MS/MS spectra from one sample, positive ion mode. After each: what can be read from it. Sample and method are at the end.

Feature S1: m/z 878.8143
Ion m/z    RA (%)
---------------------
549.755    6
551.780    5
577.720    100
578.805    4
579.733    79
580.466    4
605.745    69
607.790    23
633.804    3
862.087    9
Best ion formula, uncertain: C55H108NO6+. Retention time: 72.4 min.

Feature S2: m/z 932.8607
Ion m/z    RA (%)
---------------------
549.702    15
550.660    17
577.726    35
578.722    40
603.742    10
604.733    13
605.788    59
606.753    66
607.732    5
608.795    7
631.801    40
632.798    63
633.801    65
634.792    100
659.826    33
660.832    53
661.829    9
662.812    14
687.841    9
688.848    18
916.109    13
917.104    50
Best ion formula, uncertain: C59H114NO6+. Retention time: 72.8 min.

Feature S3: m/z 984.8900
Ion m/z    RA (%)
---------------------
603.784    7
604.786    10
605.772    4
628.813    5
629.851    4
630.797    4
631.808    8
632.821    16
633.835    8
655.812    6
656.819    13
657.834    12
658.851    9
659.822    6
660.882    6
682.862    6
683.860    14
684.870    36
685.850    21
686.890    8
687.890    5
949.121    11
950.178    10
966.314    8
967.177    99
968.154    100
Best ion formula, uncertain: C63H118NO6+. Much of the strong signal is not assigned to this ion. Retention time: 72.5 min.

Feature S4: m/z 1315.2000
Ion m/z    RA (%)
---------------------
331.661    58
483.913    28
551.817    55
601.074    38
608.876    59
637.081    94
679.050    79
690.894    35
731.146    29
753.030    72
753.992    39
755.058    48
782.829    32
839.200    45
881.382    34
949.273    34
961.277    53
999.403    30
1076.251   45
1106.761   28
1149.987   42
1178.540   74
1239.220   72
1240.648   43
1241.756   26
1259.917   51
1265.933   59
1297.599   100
Best ion formula, uncertain: C90H156NO4+. Another ion of the same compound would help confirm this. Much of the strong signal is not assigned to this ion. Retention time: 72.6 min.

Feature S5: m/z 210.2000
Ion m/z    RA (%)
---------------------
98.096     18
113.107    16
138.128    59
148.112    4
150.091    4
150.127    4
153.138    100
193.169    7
Formula: undetermined. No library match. Retention time: 72.6 min.

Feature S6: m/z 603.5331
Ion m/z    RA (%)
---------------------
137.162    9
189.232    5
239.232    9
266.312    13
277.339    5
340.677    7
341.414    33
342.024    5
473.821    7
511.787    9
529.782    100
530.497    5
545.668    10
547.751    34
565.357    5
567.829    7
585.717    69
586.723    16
The ion is C39H71O4+. This scan alone may not settle the call. Retention time: 72.5 min.

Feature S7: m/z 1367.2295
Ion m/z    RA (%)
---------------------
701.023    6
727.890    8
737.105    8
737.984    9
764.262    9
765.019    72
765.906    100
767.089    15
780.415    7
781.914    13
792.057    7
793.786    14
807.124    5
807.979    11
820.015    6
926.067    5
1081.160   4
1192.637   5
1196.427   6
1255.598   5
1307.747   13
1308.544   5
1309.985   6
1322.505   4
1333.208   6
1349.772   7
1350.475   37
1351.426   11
The ion is C94H160NO4+. Another ion of the same compound would help confirm this. Much of the strong signal is not assigned to this ion. Retention time: 72.9 min.

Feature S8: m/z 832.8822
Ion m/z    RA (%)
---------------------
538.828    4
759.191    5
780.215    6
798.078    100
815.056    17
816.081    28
Best ion formula, uncertain: C56H114NO2+. This scan alone may not settle the call. Much of the strong signal is not assigned to this ion. Retention time: 72.8 min.

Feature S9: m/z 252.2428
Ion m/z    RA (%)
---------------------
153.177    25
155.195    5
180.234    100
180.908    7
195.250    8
The ion is C15H30N3+. This scan alone may not settle the call. Much of the strong signal is not assigned to this ion. Retention time: 72.3 min.

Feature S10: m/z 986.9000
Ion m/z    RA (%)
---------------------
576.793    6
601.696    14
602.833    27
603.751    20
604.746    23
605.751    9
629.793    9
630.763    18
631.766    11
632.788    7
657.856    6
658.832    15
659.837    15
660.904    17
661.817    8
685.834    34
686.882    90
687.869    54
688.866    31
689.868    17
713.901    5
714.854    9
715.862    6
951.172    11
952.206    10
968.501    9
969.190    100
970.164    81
Best ion formula, uncertain: C63H118NO6+. The selected precursor is its M+2 isotope peak. Retention time: 72.8 min.

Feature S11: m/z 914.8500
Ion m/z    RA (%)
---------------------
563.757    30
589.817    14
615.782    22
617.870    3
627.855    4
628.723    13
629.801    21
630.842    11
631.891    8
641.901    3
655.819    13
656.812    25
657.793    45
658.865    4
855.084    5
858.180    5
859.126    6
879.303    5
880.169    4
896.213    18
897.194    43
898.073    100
Best ion formula, uncertain: C59H112NO5+. This scan alone may not settle the call. Retention time: 72.8 min.

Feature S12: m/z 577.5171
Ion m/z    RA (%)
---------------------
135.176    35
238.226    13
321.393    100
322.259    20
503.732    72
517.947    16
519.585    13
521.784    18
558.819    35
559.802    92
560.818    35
The ion is C37H69O4+. This scan alone may not settle the call. Retention time: 72.6 min.

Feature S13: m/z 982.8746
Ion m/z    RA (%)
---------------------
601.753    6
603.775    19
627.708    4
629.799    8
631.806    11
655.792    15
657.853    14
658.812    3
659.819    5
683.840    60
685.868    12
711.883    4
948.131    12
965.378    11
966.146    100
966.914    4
Best ion formula, uncertain: C63H116NO6+. Retention time: 72.3 min.

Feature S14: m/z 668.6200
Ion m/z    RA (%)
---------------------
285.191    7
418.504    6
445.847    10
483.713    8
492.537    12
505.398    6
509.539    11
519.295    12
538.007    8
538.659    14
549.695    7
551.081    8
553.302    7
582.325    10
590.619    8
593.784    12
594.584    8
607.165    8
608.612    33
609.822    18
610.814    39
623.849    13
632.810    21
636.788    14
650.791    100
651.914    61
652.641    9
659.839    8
Best ion formula, uncertain: C41H82NO5+. This scan alone may not settle the call. Retention time: 72.6 min.

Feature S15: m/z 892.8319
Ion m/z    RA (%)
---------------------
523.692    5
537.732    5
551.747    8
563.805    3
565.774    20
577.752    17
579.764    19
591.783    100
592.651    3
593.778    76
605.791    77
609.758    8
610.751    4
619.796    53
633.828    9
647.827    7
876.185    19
Best ion formula, uncertain: C56H110NO6+. Retention time: 72.4 min.

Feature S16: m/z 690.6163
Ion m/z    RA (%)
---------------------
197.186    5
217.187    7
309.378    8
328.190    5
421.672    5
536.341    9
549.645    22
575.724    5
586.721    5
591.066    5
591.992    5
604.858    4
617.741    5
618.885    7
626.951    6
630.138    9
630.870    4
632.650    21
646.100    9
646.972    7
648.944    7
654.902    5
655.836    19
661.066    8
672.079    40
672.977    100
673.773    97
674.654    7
Best ion formula, uncertain: C47H80NO2+. This scan alone may not settle the call. Retention time: 72.3 min.

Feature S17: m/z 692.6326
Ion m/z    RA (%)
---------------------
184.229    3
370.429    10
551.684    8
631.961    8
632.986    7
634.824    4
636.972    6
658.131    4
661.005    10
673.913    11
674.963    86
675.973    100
The ion is C47H82NO2+. This scan alone may not settle the call. Retention time: 72.7 min.

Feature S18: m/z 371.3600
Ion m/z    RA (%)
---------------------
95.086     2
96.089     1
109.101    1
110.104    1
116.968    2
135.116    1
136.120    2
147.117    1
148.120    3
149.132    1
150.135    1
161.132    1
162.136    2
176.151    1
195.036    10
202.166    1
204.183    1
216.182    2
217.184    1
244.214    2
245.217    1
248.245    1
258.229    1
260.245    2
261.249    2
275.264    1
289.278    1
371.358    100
Fragments with one fitting formula: 161.132 C12H17+, 149.132 C11H17+, 147.117 C11H15+, 135.116 C10H15+, 109.101 C8H13+, 95.086 C7H11+. Formula: undetermined. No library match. Retention time: 72.5 min.

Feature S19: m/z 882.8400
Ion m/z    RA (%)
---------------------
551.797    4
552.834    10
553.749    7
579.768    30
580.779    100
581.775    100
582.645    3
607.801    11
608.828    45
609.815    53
Best ion formula, uncertain: C55H110NO6+. The selected precursor is its M+2 isotope peak. Retention time: 72.8 min.

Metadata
Organism or sample type: Homo sapiens
MS platform: LTQ Orbitrap Velos
Preparation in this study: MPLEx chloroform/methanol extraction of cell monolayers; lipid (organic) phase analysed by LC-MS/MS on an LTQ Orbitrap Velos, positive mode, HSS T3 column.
Material: primary human airway epithelial cells
Time: 48 h
Treatment: mock infection
Method: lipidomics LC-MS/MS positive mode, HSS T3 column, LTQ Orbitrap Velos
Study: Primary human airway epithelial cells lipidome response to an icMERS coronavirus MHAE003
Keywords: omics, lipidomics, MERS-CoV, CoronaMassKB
